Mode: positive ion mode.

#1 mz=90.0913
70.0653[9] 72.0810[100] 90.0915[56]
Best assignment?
[M+H]+ of C4H11NO, probably Dimethylethanolamine, CN(C)CCO. Class: Organonitrogen compounds. Elutes at 556 s. Collision energy 53.
Chance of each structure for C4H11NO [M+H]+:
  Dimethylethanolamine, CN(C)CCO, p=0.77
  not listed, p=0.23
Peak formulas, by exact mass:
  90.0915: C4H12NO+ precursor
  72.0810: C4H10N+ (H2O lost)

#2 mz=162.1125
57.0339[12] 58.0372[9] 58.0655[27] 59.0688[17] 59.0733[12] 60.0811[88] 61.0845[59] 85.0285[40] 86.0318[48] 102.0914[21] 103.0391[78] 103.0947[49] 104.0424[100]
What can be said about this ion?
Ion formula C7H16NO3+; adduct and structure open. Elutes at 556 s. Collision energy 53.
Peak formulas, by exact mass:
  103.0391: C4H7O3+ (C3H9N lost)
  102.0914: C5H12NO+ (C2H4O2 lost)
  85.0285: C4H5O2+ (C3H11NO lost)
  60.0811: C3H10N+ (C4H6O3 lost)
  58.0655: C3H8N+ (C4H8O3 lost)
  57.0339: C3H5O+ (C4H11NO2 lost)

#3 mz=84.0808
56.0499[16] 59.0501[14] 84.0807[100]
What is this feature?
Ion formula C5H10N+; adduct and structure open. This scan alone may not settle the call. The spectrum may be mixed. Elutes at 557 s. Collision energy 53.
Chance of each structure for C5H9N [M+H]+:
  Pentanenitrile, CCCCC#N, p=0.18
  2-ethenylazetidine, C=CC1CCN1, p=0.03
  2-Methylbutyronitrile, CCC(C)C#N, p=0.03
  1-methyl-1-azaspiro[2.2]pentane, CN1CC12CC2, p=0.03
  Tetrahydropyridine, C1=CNCCC1, p=0.03
  not listed, p=0.70
Peak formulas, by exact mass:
  84.0807: C5H10N+ precursor
  56.0499: C3H6N+ (C2H4 lost)

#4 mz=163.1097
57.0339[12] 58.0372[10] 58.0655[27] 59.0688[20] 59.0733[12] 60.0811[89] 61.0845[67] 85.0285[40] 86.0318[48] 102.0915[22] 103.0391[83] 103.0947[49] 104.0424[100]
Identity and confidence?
Small ions: 103.0391 C4H7O3+, 102.0915 C5H12NO+, 60.0811 C3H10N+, 58.0655 C3H8N+, 57.0339 C3H5O+. No confident formula. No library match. The spectrum may be mixed. Elutes at 557 s. Collision energy 53.

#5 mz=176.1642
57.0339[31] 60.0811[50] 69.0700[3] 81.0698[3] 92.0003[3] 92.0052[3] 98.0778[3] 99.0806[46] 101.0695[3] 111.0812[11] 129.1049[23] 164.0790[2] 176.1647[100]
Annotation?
Best ion formula, uncertain: C9H22NO2+. Elutes at 560 s. Collision energy 53.
Chance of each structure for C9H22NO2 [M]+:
  CCC(O)CC(O)C[N+](C)(C)C (in silico), p=0.09
  5,6-dihydroxyhexyl(trimethyl)azanium, C[N+](C)(C)CCCCC(O)CO, p=0.07
  Muscaridine, CC(O)C(O)CCC[N+](C)(C)C, p=0.04
  CCCC(O)C(O)C[N+](C)(C)C (in silico), p=0.03
  not listed, p=0.77
Peak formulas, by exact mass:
  176.1647: C9H22NO2+ precursor
  99.0806: C6H11O+ (C3H11NO lost)
  81.0698: C6H9+ (C3H13NO2 lost)
  69.0700: C5H9+ (C4H13NO2 lost)
  60.0811: C3H10N+ (C6H12O2 lost)
  57.0339: C3H5O+ (C6H17NO lost)

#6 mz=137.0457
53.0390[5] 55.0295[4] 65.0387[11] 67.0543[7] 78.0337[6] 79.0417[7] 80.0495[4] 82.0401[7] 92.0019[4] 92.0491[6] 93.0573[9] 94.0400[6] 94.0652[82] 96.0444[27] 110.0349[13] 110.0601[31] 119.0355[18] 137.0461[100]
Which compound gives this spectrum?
Likely formula C5H4N4O ([M+H]+, ion C5H5N4O+). The spectrum may be mixed. Elutes at 560 s. Collision energy 53.

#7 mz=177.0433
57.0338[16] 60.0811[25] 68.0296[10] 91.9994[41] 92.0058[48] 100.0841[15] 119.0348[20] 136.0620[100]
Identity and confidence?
Small ions: 60.0811 C3H10N+, 57.0338 C3H5O+. No confident formula. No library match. Elutes at 560 s. Collision energy 53.

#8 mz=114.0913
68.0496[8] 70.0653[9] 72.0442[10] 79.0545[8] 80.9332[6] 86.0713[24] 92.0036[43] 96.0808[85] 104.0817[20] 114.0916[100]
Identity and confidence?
Likely formula C6H11NO ([M+H]+, ion C6H12NO+). The spectrum may be mixed. Elutes at 560 s. Collision energy 53.
Peak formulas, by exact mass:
  114.0916: C6H12NO+ precursor
  96.0808: C6H10N+ (H2O lost)
  79.0545: C6H7+ (H2O + NH3 lost)
  72.0442: C3H6NO+ (C3H6 lost)
  70.0653: C4H8N+ (C2H4O lost)
  68.0496: C4H6N+ (C2H6O lost)

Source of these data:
Organism: Mus musculus
Acquired on: Thermo Q Exactive Orbitrap
Material: duodenum intestinal content
Time: 4 h after injection
Treatment: vehicle (saline)
Sample metadata: treatment group: Vehicle; sample source: Intestinal content; chromatography: HILIC; Merck SeQuant ZIC-HILIC (150 x 2.1 mm, 5 µm)
Dataset: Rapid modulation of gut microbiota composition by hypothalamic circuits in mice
